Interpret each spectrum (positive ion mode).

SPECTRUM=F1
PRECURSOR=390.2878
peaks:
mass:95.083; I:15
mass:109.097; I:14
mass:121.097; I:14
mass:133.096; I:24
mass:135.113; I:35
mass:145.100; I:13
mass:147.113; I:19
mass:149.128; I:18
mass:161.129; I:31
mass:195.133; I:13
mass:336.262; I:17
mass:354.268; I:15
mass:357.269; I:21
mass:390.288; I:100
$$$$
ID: Precursor loses 2 H2O to 354.268. No confident formula. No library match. RT = 6.6 min

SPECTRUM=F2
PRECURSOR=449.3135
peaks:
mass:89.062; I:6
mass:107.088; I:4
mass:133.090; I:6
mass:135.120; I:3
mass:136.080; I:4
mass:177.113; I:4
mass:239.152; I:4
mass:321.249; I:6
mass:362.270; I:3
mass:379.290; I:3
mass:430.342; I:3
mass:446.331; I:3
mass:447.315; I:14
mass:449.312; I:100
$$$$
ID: No confident formula. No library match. RT = 8.0 min

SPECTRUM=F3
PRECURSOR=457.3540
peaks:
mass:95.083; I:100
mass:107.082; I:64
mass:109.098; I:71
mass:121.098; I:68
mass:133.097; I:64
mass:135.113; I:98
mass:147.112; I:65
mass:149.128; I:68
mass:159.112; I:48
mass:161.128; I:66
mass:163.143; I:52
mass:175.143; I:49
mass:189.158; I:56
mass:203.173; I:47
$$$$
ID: No confident formula. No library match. RT = 6.3 min

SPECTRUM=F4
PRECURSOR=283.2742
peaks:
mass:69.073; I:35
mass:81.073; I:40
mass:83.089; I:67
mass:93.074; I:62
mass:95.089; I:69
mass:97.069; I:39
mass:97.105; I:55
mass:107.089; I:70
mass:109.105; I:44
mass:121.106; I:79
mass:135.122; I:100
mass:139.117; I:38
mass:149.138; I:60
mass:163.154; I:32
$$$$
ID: No confident formula. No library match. RT = 7.1 min

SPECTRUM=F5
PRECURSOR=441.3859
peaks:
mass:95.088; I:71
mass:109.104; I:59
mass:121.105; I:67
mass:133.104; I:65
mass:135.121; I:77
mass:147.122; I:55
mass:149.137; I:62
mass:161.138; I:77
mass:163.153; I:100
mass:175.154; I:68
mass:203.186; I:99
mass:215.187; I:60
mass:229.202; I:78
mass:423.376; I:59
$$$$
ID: Precursor loses H2O to 423.376. Fragments with one fitting formula: 163.153 C6H19N4O+. No confident formula. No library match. RT = 7.2 min

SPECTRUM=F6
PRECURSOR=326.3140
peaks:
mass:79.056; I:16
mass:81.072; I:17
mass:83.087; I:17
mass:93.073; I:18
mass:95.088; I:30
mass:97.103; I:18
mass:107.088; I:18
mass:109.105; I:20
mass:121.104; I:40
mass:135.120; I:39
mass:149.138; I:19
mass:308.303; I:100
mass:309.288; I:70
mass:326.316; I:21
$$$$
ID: Precursor loses NH3 to 309.288, H2O to 308.303. Fragments with one fitting formula: 79.056 C6H7+. No confident formula. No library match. RT = 7.6 min

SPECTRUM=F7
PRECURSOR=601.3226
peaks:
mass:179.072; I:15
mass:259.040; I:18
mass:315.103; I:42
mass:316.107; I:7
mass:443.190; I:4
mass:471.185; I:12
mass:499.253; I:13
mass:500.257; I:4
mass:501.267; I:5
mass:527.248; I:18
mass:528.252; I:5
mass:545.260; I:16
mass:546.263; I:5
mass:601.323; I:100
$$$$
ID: Precursor loses C4H8 to 545.260. Tentative formulas, best first: C30H49O12+ (score 0.17, explains 95%). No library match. RT = 8.1 min

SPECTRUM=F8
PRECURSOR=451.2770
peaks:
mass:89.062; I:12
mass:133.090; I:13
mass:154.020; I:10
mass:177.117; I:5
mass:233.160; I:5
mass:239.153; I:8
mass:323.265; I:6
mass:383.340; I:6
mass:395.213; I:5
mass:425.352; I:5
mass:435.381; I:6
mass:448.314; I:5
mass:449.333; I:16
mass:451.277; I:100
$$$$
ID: Precursor loses C4H8 to 395.213. No confident formula. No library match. RT = 7.8 min

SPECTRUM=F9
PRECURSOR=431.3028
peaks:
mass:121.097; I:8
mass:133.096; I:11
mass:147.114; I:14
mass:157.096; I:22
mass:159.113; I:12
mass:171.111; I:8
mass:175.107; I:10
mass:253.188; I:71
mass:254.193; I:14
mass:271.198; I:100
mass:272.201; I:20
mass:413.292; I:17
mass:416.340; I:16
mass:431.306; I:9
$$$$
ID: Precursor loses H2O to 413.292. Tentative formulas, best first: C24H39N4O3+ (score 0.21, explains 83%). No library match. RT = 6.3 min

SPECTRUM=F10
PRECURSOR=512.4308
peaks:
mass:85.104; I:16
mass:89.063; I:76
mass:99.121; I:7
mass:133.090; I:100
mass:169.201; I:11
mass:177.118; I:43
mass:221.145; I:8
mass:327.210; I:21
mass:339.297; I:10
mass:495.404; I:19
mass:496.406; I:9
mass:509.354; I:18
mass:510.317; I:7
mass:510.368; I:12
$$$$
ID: Precursor loses NH3 to 495.404. No confident formula. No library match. RT = 7.0 min

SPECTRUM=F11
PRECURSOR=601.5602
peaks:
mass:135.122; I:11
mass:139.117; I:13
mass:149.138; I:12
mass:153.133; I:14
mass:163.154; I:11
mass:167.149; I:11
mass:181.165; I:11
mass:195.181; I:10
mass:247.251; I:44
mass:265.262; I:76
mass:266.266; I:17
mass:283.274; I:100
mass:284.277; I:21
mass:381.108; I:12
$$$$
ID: Fragments with one fitting formula: 163.154 C6H19N4O+, 149.138 C5H17N4O+. No confident formula. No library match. RT = 7.1 min

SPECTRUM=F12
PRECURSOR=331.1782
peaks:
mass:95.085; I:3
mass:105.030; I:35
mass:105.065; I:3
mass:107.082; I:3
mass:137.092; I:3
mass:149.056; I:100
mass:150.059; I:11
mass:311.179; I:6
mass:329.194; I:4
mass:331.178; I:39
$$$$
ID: Tentative formulas, best first: C15H28N2O4P+ (score 0.14, explains 79%). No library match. RT = 6.4 min

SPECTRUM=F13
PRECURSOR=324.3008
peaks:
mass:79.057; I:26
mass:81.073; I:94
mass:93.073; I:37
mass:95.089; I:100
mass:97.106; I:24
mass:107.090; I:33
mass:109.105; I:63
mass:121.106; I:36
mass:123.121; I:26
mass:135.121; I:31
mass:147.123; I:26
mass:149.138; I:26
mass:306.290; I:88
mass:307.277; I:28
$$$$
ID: Precursor loses H2O to 306.290. No confident formula. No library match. RT = 7.1 min

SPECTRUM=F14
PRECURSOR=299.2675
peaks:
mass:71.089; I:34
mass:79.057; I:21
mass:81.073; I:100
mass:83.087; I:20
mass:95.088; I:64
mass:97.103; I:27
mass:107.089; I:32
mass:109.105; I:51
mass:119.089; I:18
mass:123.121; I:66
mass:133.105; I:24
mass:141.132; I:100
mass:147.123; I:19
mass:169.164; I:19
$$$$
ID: Fragments with one fitting formula: 83.087 C6H11+. No confident formula. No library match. RT = 7.3 min

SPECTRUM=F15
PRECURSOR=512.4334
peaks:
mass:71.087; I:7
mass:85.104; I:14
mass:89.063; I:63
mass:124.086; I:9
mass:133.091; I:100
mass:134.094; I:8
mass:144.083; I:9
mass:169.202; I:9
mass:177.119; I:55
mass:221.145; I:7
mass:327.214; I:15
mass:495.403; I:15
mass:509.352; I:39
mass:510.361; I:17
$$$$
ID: Precursor loses NH3 to 495.403. Fragments with one fitting formula: 71.087 C5H11+. No confident formula. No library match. RT = 7.1 min

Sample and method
Sample origin: Homo sapiens
Acquired on: impact
Sample: material: feces; clinical group: healthy; extract: methanol-water (1:1); method: C18 reverse phase, positive ESI, Bruker Maxis Impact
Study: SEED Grants - - Fecal
Repository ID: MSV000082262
